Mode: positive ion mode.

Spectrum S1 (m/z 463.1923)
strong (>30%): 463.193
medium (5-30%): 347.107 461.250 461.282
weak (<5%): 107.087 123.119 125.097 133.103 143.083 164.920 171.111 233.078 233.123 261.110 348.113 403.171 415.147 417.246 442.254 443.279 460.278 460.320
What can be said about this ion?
Ion formula C22H32NaO9+; adduct and structure open. A better scan would help confirm this. It comes off at 5.2 min.

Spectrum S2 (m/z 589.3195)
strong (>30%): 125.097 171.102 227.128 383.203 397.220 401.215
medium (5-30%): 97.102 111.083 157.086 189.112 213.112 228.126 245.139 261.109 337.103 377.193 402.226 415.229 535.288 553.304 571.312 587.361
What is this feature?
Best ion formula, uncertain: C29H49O12+. It comes off at 5.6 min.
Peak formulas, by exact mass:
571.312 C29H47O11+ (H2O lost)
553.304 C29H45O10+ (2 H2O lost)
535.288 C29H43O9+ (3 H2O lost)
401.215 C20H33O8+ (C9H16O4 lost)
397.220 C21H33O7+ (C8H16O5 lost)
245.139 C12H21O5+
227.128 C12H19O4+
213.112 C11H17O4+
189.112 C9H17O4+
171.102 C9H15O3+
157.086 C8H13O3+
125.097 C8H13O+
111.083 C7H11O+
97.102 C7H13+

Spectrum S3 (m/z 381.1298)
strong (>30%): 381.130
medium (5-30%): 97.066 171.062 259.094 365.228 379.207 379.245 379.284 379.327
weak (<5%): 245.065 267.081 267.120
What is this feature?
Best ion formula, uncertain: C20H22NaO6+. A better scan would help confirm this. It comes off at 5.8 min.

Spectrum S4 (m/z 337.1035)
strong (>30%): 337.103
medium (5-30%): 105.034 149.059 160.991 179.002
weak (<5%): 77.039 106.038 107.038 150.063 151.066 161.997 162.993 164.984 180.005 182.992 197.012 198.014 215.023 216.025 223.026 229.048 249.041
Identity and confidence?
Likely Diethylene glycol dibenzoate, O=C(OCCOCCOC(=O)c1ccccc1)c1ccccc1 (C18H18O5, [M+Na]+). Class: Benzene and substituted derivatives. It comes off at 5.9 min.
Structure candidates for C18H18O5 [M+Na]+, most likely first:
Diethylene glycol dibenzoate, O=C(OCCOCCOC(=O)c1ccccc1)c1ccccc1: 0.87
not listed: 0.13
Peak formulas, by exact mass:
337.103 C18H18NaO5+ precursor
105.034 C7H5O+ benzoyl
77.039 C6H5+ phenyl

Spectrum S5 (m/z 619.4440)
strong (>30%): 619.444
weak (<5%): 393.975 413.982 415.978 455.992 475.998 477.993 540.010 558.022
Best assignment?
Best ion formula, uncertain: C31H64NaO10+. Another ion of the same compound would help confirm this. It comes off at 7.1 min.

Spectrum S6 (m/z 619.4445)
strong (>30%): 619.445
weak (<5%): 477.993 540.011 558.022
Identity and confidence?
Best ion formula, uncertain: C31H64NaO10+. Another ion of the same compound would help confirm this. It comes off at 7.2 min.

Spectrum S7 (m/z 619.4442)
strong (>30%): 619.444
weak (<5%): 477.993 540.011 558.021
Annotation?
Best ion formula, uncertain: C31H64NaO10+. Another ion of the same compound would help confirm this. It comes off at 7.2 min.

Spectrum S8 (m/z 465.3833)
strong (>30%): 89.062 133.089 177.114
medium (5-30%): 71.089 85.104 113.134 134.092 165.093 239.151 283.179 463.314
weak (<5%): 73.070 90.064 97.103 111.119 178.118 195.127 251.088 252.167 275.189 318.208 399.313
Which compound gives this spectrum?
[M+H]+ of C25H52O7; a weak lead is CCCCCCCCCCCCCOCCOCCOCCOCCOCCOCCO or something close to it. It comes off at 7.3 min.
Structure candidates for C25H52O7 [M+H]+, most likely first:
CCCCCCCCCCCCCOCCOCCOCCOCCOCCOCCO: 0.42
CC(C)CCCCCCCCCCOCCOCCOCCOCCOCCOCCO: 0.05
not listed: 0.53
Peak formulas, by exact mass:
283.179 C12H27O7+ (C13H26 lost)
239.151 C10H23O6+
165.093 C10H13O2+
113.134 C8H17+
85.104 C6H13+

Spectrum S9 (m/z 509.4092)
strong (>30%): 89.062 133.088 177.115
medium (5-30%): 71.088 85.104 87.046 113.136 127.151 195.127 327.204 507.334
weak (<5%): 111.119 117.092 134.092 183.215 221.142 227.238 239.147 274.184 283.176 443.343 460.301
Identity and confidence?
Best ion formula, uncertain: C27H57O8+. A better scan would help confirm this. It comes off at 7.3 min.
Structure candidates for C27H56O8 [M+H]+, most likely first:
CCCCCCCCCCCCCOCCOCCOCCOCCOCCOCCOCCO: 0.06
CC(C)CCCCCCCCCCOCCOCCOCCOCCOCCOCCOCCO: 0.04
not listed: 0.90
Peak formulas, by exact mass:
327.204 C14H31O8+ (C13H26 lost)
227.238 C15H31O+
221.142 C10H21O5+
87.046 C4H7O2+

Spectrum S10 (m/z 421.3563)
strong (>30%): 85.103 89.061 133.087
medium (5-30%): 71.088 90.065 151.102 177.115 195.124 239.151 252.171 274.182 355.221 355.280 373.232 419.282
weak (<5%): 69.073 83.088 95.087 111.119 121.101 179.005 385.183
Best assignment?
C23H49O6+; most likely C23H48O6 as [M+H]+. No structure assigned. A better scan would help confirm this. It comes off at 7.3 min.
Structure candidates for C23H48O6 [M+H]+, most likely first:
2-[2-[2-[2-(2-tridecoxyethoxy)ethoxy]ethoxy]ethoxy]ethanol, CCCCCCCCCCCCCOCCOCCOCCOCCOCCO: 0.42
CC(C)CC(C)CC(C)CC(C)COCCOCCOCCOCCOCCO: 0.03
not listed: 0.55
Peak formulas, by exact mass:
239.151 C10H23O6+ (C13H26 lost)
195.124 C8H19O5+
111.119 C8H15+
95.087 C7H11+
85.103 C6H13+

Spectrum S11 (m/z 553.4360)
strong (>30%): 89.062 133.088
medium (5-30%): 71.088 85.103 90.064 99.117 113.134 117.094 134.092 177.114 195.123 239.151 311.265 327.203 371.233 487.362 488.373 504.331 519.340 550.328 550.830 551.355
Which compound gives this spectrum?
C29H61O9+; most likely C29H60O9 as [M+H]+. No structure assigned. Class: Organooxygen compounds. A better scan would help confirm this. It comes off at 7.3 min.
Structure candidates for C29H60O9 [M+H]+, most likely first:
CCCCCCCCCCCCCOCCOCCOCCOCCOCCOCCOCCOCCO: 0.29
CC(C)CCCCCCCCCCOCCOCCOCCOCCOCCOCCOCCOCCO: 0.04
not listed: 0.67
Peak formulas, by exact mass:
487.362 C27H51O7+ (C2H10O2 lost)
371.233 C16H35O9+ (C13H26 lost)
327.203 C14H31O8+
239.151 C10H23O6+
195.123 C8H19O5+
177.114 C8H17O4+
133.088 C6H13O3+
113.134 C8H17+
99.117 C7H15+
85.103 C6H13+

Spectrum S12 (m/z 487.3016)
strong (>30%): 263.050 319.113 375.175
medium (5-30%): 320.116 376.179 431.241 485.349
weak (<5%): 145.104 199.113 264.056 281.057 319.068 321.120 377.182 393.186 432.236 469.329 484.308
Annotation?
Tentatively CC(C)(C)c1cc2c(c(C(C)(C)C)c1)OP(=O)(O)Oc1c(cc(C(C)(C)C)cc1C(C)(C)C)C2 (C29H43O4P, [M+H]+). It comes off at 7.8 min.
Structure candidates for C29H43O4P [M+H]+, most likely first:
CC(C)(C)c1cc2c(c(C(C)(C)C)c1)OP(=O)(O)Oc1c(cc(C(C)(C)C)cc1C(C)(C)C)C2: 0.57
not listed: 0.43
Peak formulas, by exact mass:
431.241 C25H36O4P+ (C4H8 lost)
375.175 C21H28O4P+ (C8H16 lost)
319.113 C17H20O4P+ (C12H24 lost)

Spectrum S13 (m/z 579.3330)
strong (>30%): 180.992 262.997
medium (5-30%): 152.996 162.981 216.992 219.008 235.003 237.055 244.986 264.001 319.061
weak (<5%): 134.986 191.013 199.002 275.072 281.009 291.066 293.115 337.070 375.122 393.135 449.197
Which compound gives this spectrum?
Best ion formula, uncertain: C28H52O10P+. A better scan would help confirm this. It comes off at 8.1 min.
Peak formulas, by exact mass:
449.197 C20H34O9P+ (C8H18O lost)
393.135 C16H26O9P+ (C12H26O lost)
244.986 C8H6O7P+
216.992 C7H6O6P+
180.992 C4H6O6P+
162.981 C4H4O5P+
152.996 C3H6O5P+

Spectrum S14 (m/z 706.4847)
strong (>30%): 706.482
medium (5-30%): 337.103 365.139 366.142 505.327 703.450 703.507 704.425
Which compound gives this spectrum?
Best ion formula, uncertain: C40H69NO7P+. A better scan would help confirm this. It comes off at 8.5 min.

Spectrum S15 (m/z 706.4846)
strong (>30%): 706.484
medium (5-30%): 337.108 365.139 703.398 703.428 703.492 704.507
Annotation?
Best ion formula, uncertain: C40H69NO7P+. A better scan would help confirm this. It comes off at 8.5 min.

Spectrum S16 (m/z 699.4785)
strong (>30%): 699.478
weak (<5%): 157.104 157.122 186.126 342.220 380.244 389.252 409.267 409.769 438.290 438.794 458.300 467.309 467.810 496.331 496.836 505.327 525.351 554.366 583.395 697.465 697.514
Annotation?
Best ion formula, uncertain: C38H69NO8P+. What was isolated is the M+1 isotope of that ion. It comes off at 8.9 min.

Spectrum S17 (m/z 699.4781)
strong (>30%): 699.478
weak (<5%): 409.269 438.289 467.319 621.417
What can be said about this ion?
Best ion formula, uncertain: C38H69NO8P+. What was isolated is the M+1 isotope of that ion. It comes off at 9.0 min.

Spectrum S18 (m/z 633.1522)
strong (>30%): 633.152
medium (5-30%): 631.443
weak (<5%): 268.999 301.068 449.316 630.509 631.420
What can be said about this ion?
Reads as siloxane background ion. A better scan would help confirm this. It comes off at 9.0 min.

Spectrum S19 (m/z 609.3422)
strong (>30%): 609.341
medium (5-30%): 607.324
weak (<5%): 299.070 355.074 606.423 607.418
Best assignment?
Reads as siloxane background ion. A better scan would help confirm this. It comes off at 9.0 min.

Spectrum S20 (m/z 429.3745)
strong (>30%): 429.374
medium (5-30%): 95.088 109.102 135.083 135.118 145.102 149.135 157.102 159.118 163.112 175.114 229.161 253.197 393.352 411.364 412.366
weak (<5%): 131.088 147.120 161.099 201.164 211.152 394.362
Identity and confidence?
Tentatively CCC(CCC(C)C1CCC2C3C(=O)C=C4CC(O)CCC4(C)C3CCC12C)C(C)C (C29H48O2, [M+H]+). It comes off at 9.3 min.
Structure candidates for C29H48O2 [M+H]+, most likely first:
CCC(CCC(C)C1CCC2C3C(=O)C=C4CC(O)CCC4(C)C3CCC12C)C(C)C: 0.57
not listed: 0.43
Peak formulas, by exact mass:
429.374 C29H49O2+ precursor
411.364 C29H47O+ (H2O lost)
393.352 C29H45+ (2 H2O lost)
229.161 C16H21O+
211.152 C16H19+
201.164 C15H21+
175.114 C12H15O+
163.112 C11H15O+
159.118 C12H15+
157.102 C12H13+
149.135 C11H17+
145.102 C11H13+
135.118 C10H15+
135.083 C9H11O+
109.102 C8H13+
95.088 C7H11+

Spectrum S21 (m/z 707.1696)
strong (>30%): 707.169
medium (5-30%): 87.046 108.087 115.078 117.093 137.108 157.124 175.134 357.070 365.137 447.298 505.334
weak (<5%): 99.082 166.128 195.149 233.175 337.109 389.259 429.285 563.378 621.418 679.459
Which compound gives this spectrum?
Reads as siloxane background ion. A better scan would help confirm this. It comes off at 9.5 min.

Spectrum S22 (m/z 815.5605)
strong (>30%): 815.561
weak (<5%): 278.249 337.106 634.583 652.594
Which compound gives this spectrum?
Best ion formula, uncertain: C44H81NO10P+. What was isolated is the M+1 isotope of that ion. It comes off at 9.7 min.

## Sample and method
Organism or sample type: Homo sapiens
MS platform: maXis
Material: rectal swab
Clinical group: pregnant
Method: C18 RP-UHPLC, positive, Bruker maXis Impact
Treatment: before probiotic supplement
Title: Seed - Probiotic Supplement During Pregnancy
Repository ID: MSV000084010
